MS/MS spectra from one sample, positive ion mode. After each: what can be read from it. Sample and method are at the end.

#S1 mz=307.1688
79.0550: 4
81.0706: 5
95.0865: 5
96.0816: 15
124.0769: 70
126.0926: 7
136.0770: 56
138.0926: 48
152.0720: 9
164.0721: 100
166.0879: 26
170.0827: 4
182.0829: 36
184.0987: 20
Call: Tentative composition C16H23N2O4+. This scan alone may not settle the call. RT 267 s.
Peaks: m/z 79.0550 C6H7+; m/z 81.0706 C6H9+; m/z 95.0865 C7H11+; m/z 96.0816 C6H10N+; m/z 124.0769 C7H10NO+; m/z 126.0926 C7H12NO+; m/z 136.0770 C8H10NO+; m/z 138.0926 C8H12NO+; m/z 152.0720 C8H10NO2+; m/z 164.0721 C9H10NO2+; m/z 166.0879 C9H12NO2+; m/z 170.0827 C8H12NO3+; m/z 182.0829 C9H12NO3+; m/z 184.0987 C9H14NO3+

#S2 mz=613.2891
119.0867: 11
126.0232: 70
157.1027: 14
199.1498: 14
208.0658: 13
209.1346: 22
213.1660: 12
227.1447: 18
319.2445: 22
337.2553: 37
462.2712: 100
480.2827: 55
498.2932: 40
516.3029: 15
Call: [M+NH4]+ of C26H45NO10S2; a weak lead is 3-Sulfocholyltaurine, CC(CCC(=O)NCCS(=O)(=O)O)C1CCC2C3C(O)CC4CC(OS(=O)(=O)O)CCC4(C)C3CC(O)C12C or something close to it. RT 269 s.
Peaks: m/z 119.0867 C9H11+; m/z 126.0232 C2H8NO3S+; m/z 157.1027 C12H13+; m/z 199.1498 C15H19+; m/z 208.0658 C7H14NO4S+; m/z 213.1660 C16H21+; m/z 227.1447 C16H19O+; m/z 498.2932 C23H48NO6S2+; m/z 516.3029 C26H46NO7S+ loss of H3NO3S
Ranked candidates for C26H45NO10S2 [M+NH4]+: 3-Sulfocholyltaurine, CC(CCC(=O)NCCS(=O)(=O)O)C1CCC2C3C(O)CC4CC(OS(=O)(=O)O)CCC4(C)C3CC(O)C12C, p=26%; CC(CCC(=O)NCCS(=O)(=O)O)C1CCC2C3C(OS(=O)(=O)O)CC4CC(O)CCC4(C)C3CC(O)C12C, p=16%; not listed, p=58%

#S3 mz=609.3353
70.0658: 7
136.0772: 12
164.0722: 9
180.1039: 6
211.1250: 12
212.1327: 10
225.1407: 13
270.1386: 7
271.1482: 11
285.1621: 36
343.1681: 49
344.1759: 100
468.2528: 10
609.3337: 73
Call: Tentative composition C33H45N4O7+. RT 268 s.
Peaks: m/z 70.0658 C4H8N+; m/z 136.0772 C8H10NO+; m/z 164.0722 C9H10NO2+; m/z 180.1039 C10H14NO2+; m/z 211.1250 C14H15N2+; m/z 225.1407 C15H17N2+; m/z 285.1621 C17H21N2O2+; m/z 343.1681 C19H23N2O4+; m/z 468.2528 C26H34N3O5+; m/z 609.3337 C33H45N4O7+ precursor

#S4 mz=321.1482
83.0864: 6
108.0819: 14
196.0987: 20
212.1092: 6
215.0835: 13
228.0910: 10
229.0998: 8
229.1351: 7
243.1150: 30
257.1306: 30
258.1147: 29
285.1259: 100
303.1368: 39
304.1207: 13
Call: Tentative composition C16H21N2O5+. RT 267 s.
Peaks: m/z 83.0864 C6H11+; m/z 108.0819 C7H10N+; m/z 196.0987 C10H14NO3+; m/z 212.1092 C14H14NO+; m/z 215.0835 C12H11N2O2+; m/z 229.0998 C13H13N2O2+ loss of C3H8O3; m/z 229.1351 C14H17N2O+ loss of C2H4O4; m/z 243.1150 C14H15N2O2+ loss of C2H6O3; m/z 257.1306 C15H17N2O2+ loss of CH2O2 + H2O; m/z 258.1147 C15H16NO3+ loss of CH5NO2; m/z 285.1259 C16H17N2O3+ loss of 2 H2O; m/z 303.1368 C16H19N2O4+ loss of H2O; m/z 304.1207 C16H18NO5+ loss of NH3

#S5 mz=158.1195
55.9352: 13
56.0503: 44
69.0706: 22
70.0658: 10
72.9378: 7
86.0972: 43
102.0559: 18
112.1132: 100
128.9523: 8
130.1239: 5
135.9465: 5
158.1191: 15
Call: C8H16NO2+; most likely C8H15NO2 as [M+H]+. No structure assigned. RT 267 s.
Peaks: m/z 56.0503 C3H6N+; m/z 69.0706 C5H9+ loss of C3H7NO2; m/z 70.0658 C4H8N+ loss of C4H8O2; m/z 86.0972 C5H12N+ loss of C3H4O2; m/z 102.0559 C4H8NO2+ loss of C4H8; m/z 112.1132 C7H14N+ loss of CH2O2; m/z 130.1239 C7H16NO+ loss of CO; m/z 158.1191 C8H16NO2+ precursor
Ranked candidates for C8H15NO2 [M+H]+: 2-(ethenylamino)-4-methylpentanoic acid, C=CNC(CC(C)C)C(=O)O, p=13%; 2-methyl-4-(2-methylpropyl)-1,3-oxazolidin-5-one, CC(C)CC1NC(C)OC1=O, p=4%; not listed, p=83%

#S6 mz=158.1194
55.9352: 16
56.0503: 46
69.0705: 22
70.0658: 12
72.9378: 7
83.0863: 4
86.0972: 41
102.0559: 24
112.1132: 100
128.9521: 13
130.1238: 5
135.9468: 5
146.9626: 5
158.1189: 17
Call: C8H16NO2+; most likely C8H15NO2 as [M+H]+. No structure assigned. RT 271 s.
Peaks: m/z 56.0503 C3H6N+; m/z 69.0705 C5H9+ loss of C3H7NO2; m/z 70.0658 C4H8N+ loss of C4H8O2; m/z 83.0863 C6H11+ loss of C2H5NO2; m/z 86.0972 C5H12N+ loss of C3H4O2; m/z 102.0559 C4H8NO2+ loss of C4H8; m/z 112.1132 C7H14N+ loss of CH2O2; m/z 130.1238 C7H16NO+ loss of CO; m/z 158.1189 C8H16NO2+ precursor
Ranked candidates for C8H15NO2 [M+H]+: 2-methyl-4-(2-methylpropyl)-1,3-oxazolidin-5-one, CC(C)CC1NC(C)OC1=O, p=8%; 2-(ethenylamino)-4-methylpentanoic acid, C=CNC(CC(C)C)C(=O)O, p=5%; not listed, p=87%

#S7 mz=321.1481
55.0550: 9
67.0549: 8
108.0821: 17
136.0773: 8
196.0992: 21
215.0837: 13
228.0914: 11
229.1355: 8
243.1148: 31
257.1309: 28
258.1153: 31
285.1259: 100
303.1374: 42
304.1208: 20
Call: Tentative composition C16H21N2O5+. RT 271 s.
Peaks: m/z 55.0550 C4H7+; m/z 67.0549 C5H7+; m/z 108.0821 C7H10N+; m/z 136.0773 C8H10NO+; m/z 196.0992 C10H14NO3+; m/z 215.0837 C12H11N2O2+; m/z 229.1355 C14H17N2O+ loss of C2H4O4; m/z 243.1148 C14H15N2O2+ loss of C2H6O3; m/z 257.1309 C15H17N2O2+ loss of CH2O2 + H2O; m/z 258.1153 C15H16NO3+ loss of CH5NO2; m/z 285.1259 C16H17N2O3+ loss of 2 H2O; m/z 303.1374 C16H19N2O4+ loss of H2O; m/z 304.1208 C16H18NO5+ loss of NH3

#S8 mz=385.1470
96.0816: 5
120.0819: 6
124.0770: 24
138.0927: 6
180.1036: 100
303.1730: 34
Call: Tentative composition C16H26NaO9+. This ion alone may not settle the call. Some main peaks are unassigned, so the spectrum may be mixed. RT 267 s.

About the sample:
Source: Mus musculus
Mass spectrometer: Q Exactive
Study: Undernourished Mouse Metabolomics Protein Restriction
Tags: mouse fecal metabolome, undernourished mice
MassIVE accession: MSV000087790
